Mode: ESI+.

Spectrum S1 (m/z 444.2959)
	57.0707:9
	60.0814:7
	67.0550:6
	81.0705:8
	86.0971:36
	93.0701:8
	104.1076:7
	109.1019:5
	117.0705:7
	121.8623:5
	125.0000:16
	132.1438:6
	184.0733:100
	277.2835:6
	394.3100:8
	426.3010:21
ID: Fragments with one fitting formula: 117.0705 C9H9+, 109.1019 C8H13+, 104.1076 C5H14NO+, 93.0701 C7H9+, 86.0971 C5H12N+, 81.0705 C6H9+, 67.0550 C5H7+, 60.0814 C3H10N+. No confident formula. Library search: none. Eluted at 17.6 min.

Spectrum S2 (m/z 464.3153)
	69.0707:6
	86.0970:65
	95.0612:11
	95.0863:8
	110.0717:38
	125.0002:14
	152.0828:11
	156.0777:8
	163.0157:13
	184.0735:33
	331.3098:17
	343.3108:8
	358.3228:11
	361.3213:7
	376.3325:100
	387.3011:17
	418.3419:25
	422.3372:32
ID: Fragments with one fitting formula: 110.0717 C5H8N3+, 95.0863 C7H11+, 95.0612 C5H7N2+, 86.0970 C5H12N+, 69.0707 C5H9+. Possible markers: 110.0717 (histidine immonium). No confident formula. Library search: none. Eluted at 15.5 min.

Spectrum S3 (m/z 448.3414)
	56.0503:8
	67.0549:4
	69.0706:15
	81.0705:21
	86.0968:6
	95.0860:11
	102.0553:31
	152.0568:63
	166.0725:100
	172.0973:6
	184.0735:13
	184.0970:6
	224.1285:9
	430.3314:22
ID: Ion formula probably C27H46NO4+. Much of the strong signal is not assigned to this ion. Eluted at 17.7 min.

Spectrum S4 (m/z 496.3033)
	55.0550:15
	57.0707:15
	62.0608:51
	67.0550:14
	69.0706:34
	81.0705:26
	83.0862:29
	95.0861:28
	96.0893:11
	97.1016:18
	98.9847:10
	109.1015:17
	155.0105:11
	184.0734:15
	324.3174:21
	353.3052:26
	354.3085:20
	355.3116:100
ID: Likely formula C23H46NO8P ([M+H]+, ion C23H47NO8P+). Eluted at 17.7 min.
Annotated peaks: 55.0550 C4H7+; 57.0707 C4H9+; 62.0608 C2H8NO+; 67.0550 C5H7+; 69.0706 C5H9+; 81.0705 C6H9+; 83.0862 C6H11+; 95.0861 C7H11+; 97.1016 C7H13+; 98.9847 H4O4P+; 109.1015 C8H13+; 155.0105 C3H8O5P+; 353.3052 C22H41O3+ loss of CH6NO5P

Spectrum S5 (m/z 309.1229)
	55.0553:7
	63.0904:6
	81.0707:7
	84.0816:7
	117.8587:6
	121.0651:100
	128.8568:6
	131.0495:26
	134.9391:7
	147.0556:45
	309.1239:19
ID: Likely formula C18H16N2O3 ([M+H]+, ion C18H17N2O3+). Eluted at 11.9 min.
Chance of each structure for C18H16N2O3 [M+H]+: COC(=O)C(Cc1ccccc1)n1cnc2ccccc2c1=O (in silico) 0.16; not listed 0.84
Annotated peaks: 55.0553 C4H7+; 81.0707 C6H9+; 84.0816 C5H10N+; 121.0651 C8H9O+ loss of C10H8N2O2; 131.0495 C9H7O+ loss of C9H10N2O2; 147.0556 C8H7N2O+ loss of C10H10O2; 309.1239 precursor

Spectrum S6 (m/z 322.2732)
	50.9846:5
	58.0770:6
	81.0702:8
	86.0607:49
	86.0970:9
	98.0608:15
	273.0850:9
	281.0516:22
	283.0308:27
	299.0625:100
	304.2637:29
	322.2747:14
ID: Precursor loses H2O to 304.2637. Fragments with one fitting formula: 98.0608 C5H8NO+, 86.0970 C5H12N+, 86.0607 C4H8NO+, 81.0702 C6H9+. No confident formula. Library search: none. Eluted at 14.0 min.

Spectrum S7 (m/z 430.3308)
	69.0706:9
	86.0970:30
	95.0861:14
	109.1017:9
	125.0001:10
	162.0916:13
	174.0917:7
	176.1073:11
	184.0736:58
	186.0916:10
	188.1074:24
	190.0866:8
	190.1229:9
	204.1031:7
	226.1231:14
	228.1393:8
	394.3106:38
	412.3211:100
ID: Precursor loses H2O to 412.3211, 2 H2O to 394.3106. Fragments with one fitting formula: 109.1017 C8H13+, 95.0861 C7H11+, 86.0970 C5H12N+, 69.0706 C5H9+. No confident formula. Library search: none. Eluted at 16.2 min.

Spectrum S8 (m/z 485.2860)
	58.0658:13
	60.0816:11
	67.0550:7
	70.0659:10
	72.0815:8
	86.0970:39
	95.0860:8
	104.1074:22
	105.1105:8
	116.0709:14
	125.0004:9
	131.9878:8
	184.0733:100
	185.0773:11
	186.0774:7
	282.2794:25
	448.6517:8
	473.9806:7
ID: Fragments with one fitting formula: 116.0709 C5H10NO2+, 104.1074 C5H14NO+, 95.0860 C7H11+, 86.0970 C5H12N+, 72.0815 C4H10N+, 70.0659 C4H8N+, 67.0550 C5H7+, 58.0658 C3H8N+. Possible markers: 104.1074 (choline). No confident formula. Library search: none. Eluted at 15.4 min.

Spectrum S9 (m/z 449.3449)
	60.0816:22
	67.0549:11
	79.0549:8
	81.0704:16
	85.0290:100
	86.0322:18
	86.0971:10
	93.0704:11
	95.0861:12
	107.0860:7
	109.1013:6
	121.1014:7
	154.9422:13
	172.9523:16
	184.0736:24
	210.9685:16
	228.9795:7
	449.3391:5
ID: Composition C27H46NO4+; not identified further. Likely class: Fatty Acyls. What was isolated is the M+1 isotope of that ion. Eluted at 16.2 min.

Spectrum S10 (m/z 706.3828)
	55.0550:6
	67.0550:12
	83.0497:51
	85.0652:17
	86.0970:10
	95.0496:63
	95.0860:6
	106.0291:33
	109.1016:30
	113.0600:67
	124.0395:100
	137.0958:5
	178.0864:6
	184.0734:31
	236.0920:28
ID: Fragments with one fitting formula: 124.0395 C6H6NO2+, 113.0600 C6H9O2+, 109.1016 C8H13+, 95.0860 C7H11+, 95.0496 C6H7O+, 86.0970 C5H12N+, 85.0652 C5H9O+, 83.0497 C5H7O+, 67.0550 C5H7+, 55.0550 C4H7+. No confident formula. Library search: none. Eluted at 15.7 min.

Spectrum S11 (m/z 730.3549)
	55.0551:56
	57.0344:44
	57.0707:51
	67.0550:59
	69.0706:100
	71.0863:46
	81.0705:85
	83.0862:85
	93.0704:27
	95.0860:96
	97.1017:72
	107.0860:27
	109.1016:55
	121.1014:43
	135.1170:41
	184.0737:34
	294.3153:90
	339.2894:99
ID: Fragments with one fitting formula: 135.1170 C10H15+, 121.1014 C9H13+, 109.1016 C8H13+, 107.0860 C8H11+, 97.1017 C7H13+, 95.0860 C7H11+, 93.0704 C7H9+, 83.0862 C6H11+, 81.0705 C6H9+, 71.0863 C5H11+, 69.0706 C5H9+, 67.0550 C5H7+. No confident formula. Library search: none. Eluted at 12.1 min.

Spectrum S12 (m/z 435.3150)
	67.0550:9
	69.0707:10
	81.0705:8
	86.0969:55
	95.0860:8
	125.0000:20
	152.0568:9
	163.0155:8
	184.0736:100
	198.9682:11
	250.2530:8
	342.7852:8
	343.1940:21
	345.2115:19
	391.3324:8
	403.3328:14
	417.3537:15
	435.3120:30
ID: Fragments with one fitting formula: 95.0860 C7H11+, 86.0969 C5H12N+, 81.0705 C6H9+, 67.0550 C5H7+. No confident formula. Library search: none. Eluted at 17.1 min.

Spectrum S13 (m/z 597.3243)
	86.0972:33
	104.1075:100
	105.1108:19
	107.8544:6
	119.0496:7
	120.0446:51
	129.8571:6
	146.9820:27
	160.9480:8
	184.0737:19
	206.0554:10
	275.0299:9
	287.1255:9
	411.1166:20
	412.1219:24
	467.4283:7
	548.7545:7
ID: Fragments with one fitting formula: 104.1075 C5H14NO+, 86.0972 C5H12N+. Possible markers: 104.1075 (choline). No confident formula. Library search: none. Eluted at 13.0 min.

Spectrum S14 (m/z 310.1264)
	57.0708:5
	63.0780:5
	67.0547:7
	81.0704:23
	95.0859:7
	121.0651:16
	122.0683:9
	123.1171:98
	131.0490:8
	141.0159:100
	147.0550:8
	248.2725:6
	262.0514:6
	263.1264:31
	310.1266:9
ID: Ion formula probably C18H17N2O3+. What was isolated is the M+1 isotope of that ion. Eluted at 11.9 min.

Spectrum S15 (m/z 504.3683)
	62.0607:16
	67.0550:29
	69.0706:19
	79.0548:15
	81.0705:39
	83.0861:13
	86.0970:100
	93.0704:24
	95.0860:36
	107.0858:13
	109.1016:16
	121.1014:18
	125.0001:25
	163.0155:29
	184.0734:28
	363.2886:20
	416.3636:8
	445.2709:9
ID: Ion formula probably C30H50NO5+. A better scan would help confirm this. Eluted at 16.6 min.
Annotated peaks: 62.0607 C2H8NO+; 67.0550 C5H7+; 69.0706 C5H9+; 79.0548 C6H7+; 81.0705 C6H9+; 83.0861 C6H11+; 86.0970 C5H12N+; 93.0704 C7H9+; 95.0860 C7H11+; 107.0858 C8H11+; 109.1016 C8H13+; 121.1014 C9H13+

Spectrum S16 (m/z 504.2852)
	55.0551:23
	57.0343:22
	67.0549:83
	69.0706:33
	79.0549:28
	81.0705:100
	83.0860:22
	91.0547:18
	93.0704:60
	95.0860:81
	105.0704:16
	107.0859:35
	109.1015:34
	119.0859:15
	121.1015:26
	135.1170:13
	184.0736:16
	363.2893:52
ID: Fragments with one fitting formula: 135.1170 C10H15+, 121.1015 C9H13+, 119.0859 C9H11+, 109.1015 C8H13+, 107.0859 C8H11+, 105.0704 C8H9+, 95.0860 C7H11+, 93.0704 C7H9+, 91.0547 C7H7+, 83.0860 C6H11+, 81.0705 C6H9+, 79.0549 C6H7+, 69.0706 C5H9+, 67.0549 C5H7+. Possible markers: 91.0547 (benzyl or tropylium). Candidate ion formulas, none certain: C30H38N3O4+ (score 0.24, explains 85%). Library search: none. Eluted at 14.9 min.

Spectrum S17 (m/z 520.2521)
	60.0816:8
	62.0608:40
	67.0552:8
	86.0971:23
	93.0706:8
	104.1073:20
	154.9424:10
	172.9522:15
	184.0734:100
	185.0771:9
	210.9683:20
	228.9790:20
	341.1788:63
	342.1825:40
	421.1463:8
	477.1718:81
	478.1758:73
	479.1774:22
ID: Fragments with one fitting formula: 104.1073 C5H14NO+, 93.0706 C7H9+, 86.0971 C5H12N+, 62.0608 C2H8NO+. Possible markers: 104.1073 (choline). No confident formula. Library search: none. Eluted at 14.9 min.

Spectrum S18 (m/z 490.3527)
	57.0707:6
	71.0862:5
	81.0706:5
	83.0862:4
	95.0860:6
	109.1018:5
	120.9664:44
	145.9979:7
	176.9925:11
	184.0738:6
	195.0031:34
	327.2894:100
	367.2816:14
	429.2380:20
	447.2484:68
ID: Fragments with one fitting formula: 95.0860 C7H11+, 71.0862 C5H11+. No confident formula. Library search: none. Eluted at 17.1 min.

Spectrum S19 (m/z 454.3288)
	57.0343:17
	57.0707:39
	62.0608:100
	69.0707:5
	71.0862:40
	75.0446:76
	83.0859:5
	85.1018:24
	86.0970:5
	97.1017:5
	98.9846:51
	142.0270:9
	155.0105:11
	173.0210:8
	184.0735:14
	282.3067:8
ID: A weak lead: LPE O-17:0, C22H48NO6P, [M+H]+. Eluted at 17.7 min.
Annotated peaks: 57.0343 C3H5O+; 57.0707 C4H9+; 62.0608 C2H8NO+; 69.0707 C5H9+; 71.0862 C5H11+; 75.0446 C3H7O2+; 83.0859 C6H11+; 85.1018 C6H13+; 86.0970 C5H12N+; 97.1017 C7H13+; 98.9846 H4O4P+; 142.0270 C2H9NO4P+; 155.0105 C3H8O5P+; 173.0210 C3H10O6P+

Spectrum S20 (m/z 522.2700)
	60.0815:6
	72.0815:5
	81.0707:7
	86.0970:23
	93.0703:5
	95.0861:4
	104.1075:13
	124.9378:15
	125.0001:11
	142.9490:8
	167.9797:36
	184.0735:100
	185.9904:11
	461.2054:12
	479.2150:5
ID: Fragments with one fitting formula: 104.1075 C5H14NO+, 86.0970 C5H12N+, 81.0707 C6H9+, 60.0815 C3H10N+. No confident formula. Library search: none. Eluted at 15.4 min.

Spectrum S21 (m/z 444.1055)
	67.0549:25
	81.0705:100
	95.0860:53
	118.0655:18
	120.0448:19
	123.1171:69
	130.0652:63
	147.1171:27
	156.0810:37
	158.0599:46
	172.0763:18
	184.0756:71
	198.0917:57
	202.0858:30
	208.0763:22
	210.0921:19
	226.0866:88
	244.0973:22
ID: Fragments with one fitting formula: 156.0810 C11H10N+, 147.1171 C11H15+, 130.0652 C9H8N+, 123.1171 C9H15+, 118.0655 C8H8N+, 95.0860 C7H11+, 81.0705 C6H9+, 67.0549 C5H7+. Possible markers: 130.0652 (indole methylene). Candidate ion formulas, none certain: C19H23ClNO9+ (score 0.27, explains 96%); C23H19NNaO7+ (score 0.11, explains 96%). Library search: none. Eluted at 11.2 min.

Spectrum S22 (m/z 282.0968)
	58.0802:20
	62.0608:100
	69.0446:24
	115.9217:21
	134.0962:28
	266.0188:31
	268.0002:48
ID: Fragments with one fitting formula: 69.0446 C3H5N2+, 62.0608 C2H8NO+. No confident formula. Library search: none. Eluted at 11.2 min.

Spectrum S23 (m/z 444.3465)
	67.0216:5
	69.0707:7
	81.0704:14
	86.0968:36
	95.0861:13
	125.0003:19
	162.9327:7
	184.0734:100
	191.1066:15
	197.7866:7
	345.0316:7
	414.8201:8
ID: Fragments with one fitting formula: 95.0861 C7H11+, 86.0968 C5H12N+, 81.0704 C6H9+, 69.0707 C5H9+. No confident formula. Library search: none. Eluted at 17.0 min.

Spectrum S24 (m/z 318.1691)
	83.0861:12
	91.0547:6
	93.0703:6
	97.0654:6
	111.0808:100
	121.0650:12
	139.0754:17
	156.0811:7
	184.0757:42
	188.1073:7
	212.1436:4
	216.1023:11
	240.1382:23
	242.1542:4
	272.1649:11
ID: Precursor loses CH2O2 to 272.1649. Candidate ion formulas, none certain: C18H24NO4+ (score 0.75, explains 94%). If right, neutral C18H23NO4, [M+H]+. If C18H24NO4+: fragment formulas: 272.1649 C17H22NO2+, 242.1542 C16H20NO+, 240.1382 C16H18NO+, 216.1023 C13H14NO2+, 212.1436 C15H18N+, 188.1073 C12H14NO+, 156.0811 C11H10N+, 139.0754 C8H11O2+, 121.0650 C8H9O+, 111.0808 C7H11O+, 97.0654 C6H9O+, 93.0703 C7H9+, 91.0547 C7H7+, 83.0861 C6H11+. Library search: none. Eluted at 14.2 min.

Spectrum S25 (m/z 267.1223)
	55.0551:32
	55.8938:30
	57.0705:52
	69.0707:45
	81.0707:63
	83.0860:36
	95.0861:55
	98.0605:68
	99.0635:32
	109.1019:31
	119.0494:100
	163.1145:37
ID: Ion formula probably C14H19O5+. Eluted at 13.8 min.
Annotated peaks: 55.0551 C4H7+; 57.0705 C4H9+; 69.0707 C5H9+ loss of C9H10O5; 81.0707 C6H9+ loss of C8H10O5; 83.0860 C6H11+ loss of C8H8O5; 95.0861 C7H11+ loss of C7H8O5; 109.1019 C8H13+ loss of C6H6O5; 119.0494 C8H7O+ loss of C6H12O4

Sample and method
Source: Caenorhabditis elegans
Acquired on: Q Exactive HF
Material: worm body (endo-metabolome)
Method: MS2 acquisition: prm
Genotype: wild type (N2)
Dataset: Modular metabolite assembly in C. elegans depends on carboxylesterases and formation of lysosome-related organelles
Tags: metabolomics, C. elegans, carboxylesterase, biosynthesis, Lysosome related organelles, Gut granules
